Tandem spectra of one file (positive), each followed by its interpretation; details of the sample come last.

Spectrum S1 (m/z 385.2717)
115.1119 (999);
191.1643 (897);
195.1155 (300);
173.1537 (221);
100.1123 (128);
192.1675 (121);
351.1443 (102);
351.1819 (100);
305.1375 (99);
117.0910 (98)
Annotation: Small ions: 100.1123 C6H14N+. RT = 6.9 min

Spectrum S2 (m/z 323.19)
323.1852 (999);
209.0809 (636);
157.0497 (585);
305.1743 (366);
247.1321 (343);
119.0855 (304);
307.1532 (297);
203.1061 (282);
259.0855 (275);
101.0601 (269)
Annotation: Reads as calcium adduct ion (CaC17H31O3+). RT = 7.0 min

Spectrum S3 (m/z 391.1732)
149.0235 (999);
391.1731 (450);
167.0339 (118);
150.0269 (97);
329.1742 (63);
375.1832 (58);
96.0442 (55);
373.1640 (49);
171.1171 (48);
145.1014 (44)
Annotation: No confident match or formula. RT = 7.2 min

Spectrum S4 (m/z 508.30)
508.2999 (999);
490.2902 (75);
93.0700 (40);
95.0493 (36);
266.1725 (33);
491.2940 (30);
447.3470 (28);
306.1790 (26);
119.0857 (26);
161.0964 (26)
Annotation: Small ions: 119.0857 C9H11+, 93.0700 C7H9+. RT = 7.4 min

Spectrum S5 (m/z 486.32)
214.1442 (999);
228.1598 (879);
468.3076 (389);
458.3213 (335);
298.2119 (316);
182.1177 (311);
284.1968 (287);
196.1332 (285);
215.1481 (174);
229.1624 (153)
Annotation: Unknown. RT = 7.5 min

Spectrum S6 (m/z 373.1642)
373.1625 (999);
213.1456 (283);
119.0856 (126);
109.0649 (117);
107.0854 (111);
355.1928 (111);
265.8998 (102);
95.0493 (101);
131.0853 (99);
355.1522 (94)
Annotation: Small ions: 131.0853 C10H11+, 119.0856 C9H11+, 107.0854 C8H11+. RT = 7.5 min

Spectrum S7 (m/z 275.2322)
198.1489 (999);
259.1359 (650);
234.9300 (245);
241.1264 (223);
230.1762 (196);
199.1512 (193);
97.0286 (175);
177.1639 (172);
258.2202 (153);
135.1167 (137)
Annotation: No confident match or formula. RT = 7.5 min

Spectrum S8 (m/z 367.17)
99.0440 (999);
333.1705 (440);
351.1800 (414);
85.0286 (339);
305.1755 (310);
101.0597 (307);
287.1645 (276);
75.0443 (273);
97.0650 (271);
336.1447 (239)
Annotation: Small ions: 85.0286 C4H5O2+, 75.0443 C3H7O2+. RT = 7.5 min

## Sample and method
Source given for the study: environmental samples
Acquired on: Q Exactive
Preparation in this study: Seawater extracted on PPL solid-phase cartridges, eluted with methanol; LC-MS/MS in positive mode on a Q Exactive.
Method: positive mode
Extract: PPL solid-phase extraction
Material: seawater dissolved organic matter
Data set: Marine DOM Hawaii K-Bay Survey
MassIVE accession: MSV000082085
